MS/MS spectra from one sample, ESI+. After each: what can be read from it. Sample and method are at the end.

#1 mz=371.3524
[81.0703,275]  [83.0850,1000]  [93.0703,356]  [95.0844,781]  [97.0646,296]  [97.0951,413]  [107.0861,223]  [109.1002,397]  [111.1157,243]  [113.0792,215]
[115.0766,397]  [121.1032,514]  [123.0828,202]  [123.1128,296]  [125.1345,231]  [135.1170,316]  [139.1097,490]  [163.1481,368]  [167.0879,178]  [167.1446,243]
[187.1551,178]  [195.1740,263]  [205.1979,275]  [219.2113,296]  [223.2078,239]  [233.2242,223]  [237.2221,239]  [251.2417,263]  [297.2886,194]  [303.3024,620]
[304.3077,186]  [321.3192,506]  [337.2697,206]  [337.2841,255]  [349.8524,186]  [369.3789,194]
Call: Best ion formula, uncertain: C23H47O3+. Some main peaks are unassigned, so the spectrum may be mixed. Eluted at 8.2 min.

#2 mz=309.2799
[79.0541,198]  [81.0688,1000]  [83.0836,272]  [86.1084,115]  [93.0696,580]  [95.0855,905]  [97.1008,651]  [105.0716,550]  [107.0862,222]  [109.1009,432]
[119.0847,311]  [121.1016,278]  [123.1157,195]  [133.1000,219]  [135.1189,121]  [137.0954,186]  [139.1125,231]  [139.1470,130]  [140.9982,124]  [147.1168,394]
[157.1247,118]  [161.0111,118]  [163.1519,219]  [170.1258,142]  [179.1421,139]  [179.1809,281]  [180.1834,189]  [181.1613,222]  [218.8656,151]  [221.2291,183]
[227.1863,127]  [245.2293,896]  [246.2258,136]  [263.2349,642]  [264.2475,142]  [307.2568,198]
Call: The ion is C20H37O2+. A better scan would help confirm this. Eluted at 8.2 min.

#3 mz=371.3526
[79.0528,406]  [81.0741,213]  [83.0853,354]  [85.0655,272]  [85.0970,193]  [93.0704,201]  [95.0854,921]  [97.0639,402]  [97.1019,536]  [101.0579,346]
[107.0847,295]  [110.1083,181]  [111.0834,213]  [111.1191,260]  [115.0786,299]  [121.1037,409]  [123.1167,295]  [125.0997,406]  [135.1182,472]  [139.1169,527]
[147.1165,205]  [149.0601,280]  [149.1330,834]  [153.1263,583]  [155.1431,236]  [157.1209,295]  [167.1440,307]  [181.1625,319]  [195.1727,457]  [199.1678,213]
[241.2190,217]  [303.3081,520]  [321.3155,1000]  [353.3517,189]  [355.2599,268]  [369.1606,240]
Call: Best ion formula, uncertain: C23H47O3+. A better scan would help confirm this. Eluted at 8.2 min.

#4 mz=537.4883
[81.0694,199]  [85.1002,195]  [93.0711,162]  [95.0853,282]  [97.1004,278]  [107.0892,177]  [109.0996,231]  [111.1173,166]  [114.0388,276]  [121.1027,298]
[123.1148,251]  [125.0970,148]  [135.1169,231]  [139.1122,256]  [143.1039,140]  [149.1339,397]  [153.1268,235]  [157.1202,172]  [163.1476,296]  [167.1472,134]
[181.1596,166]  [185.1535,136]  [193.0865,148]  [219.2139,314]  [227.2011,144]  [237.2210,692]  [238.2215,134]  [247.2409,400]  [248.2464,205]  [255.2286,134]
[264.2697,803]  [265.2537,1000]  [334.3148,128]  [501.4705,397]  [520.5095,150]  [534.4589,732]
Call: The ion is C34H65O4+. A better scan would help confirm this. Eluted at 8.2 min.

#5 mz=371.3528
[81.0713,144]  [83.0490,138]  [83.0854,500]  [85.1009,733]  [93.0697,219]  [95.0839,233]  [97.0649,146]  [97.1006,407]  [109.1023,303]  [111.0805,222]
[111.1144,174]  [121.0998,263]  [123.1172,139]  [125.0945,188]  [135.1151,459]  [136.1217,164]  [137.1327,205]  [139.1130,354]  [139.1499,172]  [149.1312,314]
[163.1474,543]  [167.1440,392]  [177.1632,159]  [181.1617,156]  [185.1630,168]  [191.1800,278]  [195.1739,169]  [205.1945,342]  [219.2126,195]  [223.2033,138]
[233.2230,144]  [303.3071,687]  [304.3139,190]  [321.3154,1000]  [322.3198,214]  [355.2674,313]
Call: Best ion formula, uncertain: C23H47O3+. A better scan would help confirm this. Eluted at 8.2 min.

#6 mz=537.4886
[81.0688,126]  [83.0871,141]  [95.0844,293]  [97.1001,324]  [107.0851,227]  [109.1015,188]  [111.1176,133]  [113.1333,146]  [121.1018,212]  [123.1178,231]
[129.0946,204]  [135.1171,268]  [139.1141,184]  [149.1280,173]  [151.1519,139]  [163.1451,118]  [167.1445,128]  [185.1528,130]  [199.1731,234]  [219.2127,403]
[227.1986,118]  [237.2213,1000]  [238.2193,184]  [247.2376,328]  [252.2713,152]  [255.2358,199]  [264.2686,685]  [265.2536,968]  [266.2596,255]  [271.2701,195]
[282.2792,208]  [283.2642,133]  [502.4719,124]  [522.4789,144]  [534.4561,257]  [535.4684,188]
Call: The ion is C34H65O4+. A better scan would help confirm this. Eluted at 8.2 min.

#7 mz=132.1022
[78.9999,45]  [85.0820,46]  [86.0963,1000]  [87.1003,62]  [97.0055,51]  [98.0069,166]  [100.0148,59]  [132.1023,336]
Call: C6H14NO2+; most likely C6H13NO2 as [M+H]+. No structure assigned. A better scan would help confirm this. Confidence 0.89. Eluted at 8.3 min.
Ranked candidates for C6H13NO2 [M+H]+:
  0.31 Leucine, CC(C)CC(N)C(=O)O
  0.04 Isoleucine, CCC(C)C(N)C(=O)O
  0.65 something else
Peak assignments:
  132.1023 precursor
  86.0963 C5H12N+ loss of CH2O2

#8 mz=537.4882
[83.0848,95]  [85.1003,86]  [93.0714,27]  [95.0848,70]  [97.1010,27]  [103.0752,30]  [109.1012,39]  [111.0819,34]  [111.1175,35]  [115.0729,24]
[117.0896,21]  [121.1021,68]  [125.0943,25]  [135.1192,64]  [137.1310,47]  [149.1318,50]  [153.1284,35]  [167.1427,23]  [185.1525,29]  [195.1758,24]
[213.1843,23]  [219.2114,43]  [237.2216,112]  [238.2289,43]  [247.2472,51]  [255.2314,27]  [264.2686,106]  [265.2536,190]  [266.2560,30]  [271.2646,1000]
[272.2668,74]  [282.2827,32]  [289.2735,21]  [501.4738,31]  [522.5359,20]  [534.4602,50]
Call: Best ion formula, uncertain: C34H65O4+. Confidence 0.79. Eluted at 8.3 min.
Peak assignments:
  271.2646 C17H35O2+
  265.2536 C18H33O+
  237.2216 C16H29O+
  219.2114 C16H27+
  149.1318 C11H17+
  121.1021 C9H13+
  95.0848 C7H11+
  83.0848 C6H11+

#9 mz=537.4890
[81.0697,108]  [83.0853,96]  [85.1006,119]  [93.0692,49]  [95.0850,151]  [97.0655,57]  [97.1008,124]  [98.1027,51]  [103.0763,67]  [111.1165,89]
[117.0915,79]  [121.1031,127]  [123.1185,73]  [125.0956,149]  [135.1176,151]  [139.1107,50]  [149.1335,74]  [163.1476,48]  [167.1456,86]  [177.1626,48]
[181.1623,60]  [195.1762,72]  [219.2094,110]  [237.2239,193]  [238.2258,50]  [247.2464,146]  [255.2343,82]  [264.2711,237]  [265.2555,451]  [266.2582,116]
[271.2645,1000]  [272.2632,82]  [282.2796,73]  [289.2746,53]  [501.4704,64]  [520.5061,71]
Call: Best ion formula, uncertain: C34H65O4+. Confidence 0.79. Eluted at 8.3 min.
Peak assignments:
  289.2746 C17H37O3+
  271.2645 C17H35O2+
  163.1476 C12H19+
  149.1335 C11H17+
  135.1176 C10H15+
  125.0956 C8H13O+
  117.0915 C6H13O2+
  111.1165 C8H15+
  103.0763 C5H11O2+
  97.1008 C7H13+
  97.0655 C6H9O+
  95.0850 C7H11+
  93.0692 C7H9+
  85.1006 C6H13+
  83.0853 C6H11+
  81.0697 C6H9+

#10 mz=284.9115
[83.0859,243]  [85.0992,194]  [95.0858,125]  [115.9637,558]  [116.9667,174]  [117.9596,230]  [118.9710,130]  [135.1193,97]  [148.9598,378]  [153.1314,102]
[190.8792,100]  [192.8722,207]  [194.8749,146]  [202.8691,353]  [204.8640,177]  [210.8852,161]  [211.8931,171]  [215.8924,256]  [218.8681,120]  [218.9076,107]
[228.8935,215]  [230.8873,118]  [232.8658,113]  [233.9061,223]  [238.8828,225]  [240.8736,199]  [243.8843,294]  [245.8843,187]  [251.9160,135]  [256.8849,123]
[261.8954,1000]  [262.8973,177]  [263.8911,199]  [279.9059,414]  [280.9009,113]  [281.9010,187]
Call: Reads as inorganic or metal-containing ion. Confidence 0.65. Eluted at 8.3 min.

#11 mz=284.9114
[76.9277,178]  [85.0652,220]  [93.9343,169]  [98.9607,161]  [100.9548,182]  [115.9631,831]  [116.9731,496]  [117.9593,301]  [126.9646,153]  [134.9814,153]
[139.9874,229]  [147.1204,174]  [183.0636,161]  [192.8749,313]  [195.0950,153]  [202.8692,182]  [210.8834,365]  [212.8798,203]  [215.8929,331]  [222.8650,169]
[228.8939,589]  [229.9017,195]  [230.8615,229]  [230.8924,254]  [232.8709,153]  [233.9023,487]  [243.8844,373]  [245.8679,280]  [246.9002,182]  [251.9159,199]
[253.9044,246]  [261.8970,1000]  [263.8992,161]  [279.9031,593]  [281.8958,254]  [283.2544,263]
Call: Reads as inorganic or metal-containing ion. Confidence 0.65. Eluted at 8.3 min.

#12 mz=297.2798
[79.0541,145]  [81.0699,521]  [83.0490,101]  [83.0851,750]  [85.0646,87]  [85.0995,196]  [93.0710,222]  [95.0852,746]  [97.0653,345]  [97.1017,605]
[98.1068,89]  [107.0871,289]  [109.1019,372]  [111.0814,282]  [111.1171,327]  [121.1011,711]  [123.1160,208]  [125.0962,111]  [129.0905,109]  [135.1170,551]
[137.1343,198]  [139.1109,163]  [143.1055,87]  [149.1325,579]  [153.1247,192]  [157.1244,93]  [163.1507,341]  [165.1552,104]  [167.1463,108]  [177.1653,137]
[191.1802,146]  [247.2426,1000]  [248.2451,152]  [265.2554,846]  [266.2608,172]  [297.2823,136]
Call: C19H37O2+; most likely C19H36O2 as [M+H]+. No structure assigned. Class: Fatty Acyls. Confidence 0.84. Eluted at 8.3 min.
Peak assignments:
  297.2823 precursor
  247.2426 C18H31+ loss of CH6O2
  149.1325 C11H17+ loss of C8H20O2
  135.1170 C10H15+ loss of C9H22O2
  129.0905 C7H13O2+ loss of C12H24
  125.0962 C8H13O+ loss of C11H24O
  121.1011 C9H13+ loss of C10H24O2
  111.1171 C8H15+ loss of C11H22O2
  111.0814 C7H11O+ loss of C12H26O
  109.1019 C8H13+ loss of C11H24O2
  97.1017 C7H13+
  97.0653 C6H9O+
  95.0852 C7H11+
  93.0710 C7H9+
  85.0646 C5H9O+
  83.0851 C6H11+
  83.0490 C5H7O+
  81.0699 C6H9+
  79.0541 C6H7+

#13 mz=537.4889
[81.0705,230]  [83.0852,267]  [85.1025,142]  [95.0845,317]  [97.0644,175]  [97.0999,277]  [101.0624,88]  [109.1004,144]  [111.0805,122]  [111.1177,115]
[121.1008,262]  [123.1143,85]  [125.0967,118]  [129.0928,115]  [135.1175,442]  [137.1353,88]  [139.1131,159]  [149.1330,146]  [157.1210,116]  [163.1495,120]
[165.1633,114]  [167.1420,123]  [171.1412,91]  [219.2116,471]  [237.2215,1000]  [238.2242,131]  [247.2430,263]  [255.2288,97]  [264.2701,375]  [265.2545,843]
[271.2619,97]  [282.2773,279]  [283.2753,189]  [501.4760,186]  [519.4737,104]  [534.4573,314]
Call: Best ion formula, uncertain: C34H65O4+. A better scan would help confirm this. Confidence 0.84. Eluted at 8.3 min.
Peak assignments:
  247.2430 C18H31+
  237.2215 C16H29O+
  219.2116 C16H27+
  165.1633 C12H21+
  149.1330 C11H17+
  135.1175 C10H15+
  125.0967 C8H13O+
  121.1008 C9H13+
  111.1177 C8H15+
  111.0805 C7H11O+
  109.1004 C8H13+
  97.0644 C6H9O+
  83.0852 C6H11+
  81.0705 C6H9+

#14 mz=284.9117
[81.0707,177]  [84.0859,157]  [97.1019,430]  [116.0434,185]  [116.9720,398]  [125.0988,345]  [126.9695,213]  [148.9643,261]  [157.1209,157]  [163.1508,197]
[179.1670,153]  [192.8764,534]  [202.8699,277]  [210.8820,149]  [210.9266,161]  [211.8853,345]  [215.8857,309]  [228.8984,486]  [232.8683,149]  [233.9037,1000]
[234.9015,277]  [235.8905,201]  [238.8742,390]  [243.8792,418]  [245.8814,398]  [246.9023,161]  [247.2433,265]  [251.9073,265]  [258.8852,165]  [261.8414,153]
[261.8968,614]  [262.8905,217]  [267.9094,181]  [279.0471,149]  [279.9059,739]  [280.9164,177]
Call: Reads as inorganic or metal-containing ion. Confidence 0.65. Eluted at 8.3 min.

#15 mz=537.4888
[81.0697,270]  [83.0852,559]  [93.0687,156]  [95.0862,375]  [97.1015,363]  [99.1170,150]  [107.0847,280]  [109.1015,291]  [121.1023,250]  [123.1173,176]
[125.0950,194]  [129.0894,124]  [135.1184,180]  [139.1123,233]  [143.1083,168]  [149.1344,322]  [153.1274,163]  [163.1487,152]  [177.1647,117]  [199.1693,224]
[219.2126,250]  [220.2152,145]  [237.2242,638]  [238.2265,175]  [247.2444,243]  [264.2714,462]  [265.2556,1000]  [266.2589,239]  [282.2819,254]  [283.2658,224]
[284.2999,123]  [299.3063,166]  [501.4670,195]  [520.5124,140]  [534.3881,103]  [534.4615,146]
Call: The ion is C34H65O4+. A better scan would help confirm this. Eluted at 8.3 min.

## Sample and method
Organism or sample type: Homo sapiens
MS platform: maXis
Clinical group: rotavirus vaccine non-responder
Recent antibiotic use: <1 month
Extract: ethanol extraction
Material: stool
Dataset: CMI - UVA Fecal Metabolomics 10.11.2018
Tags: CMI, GNPS, Fecal, Metabolomics
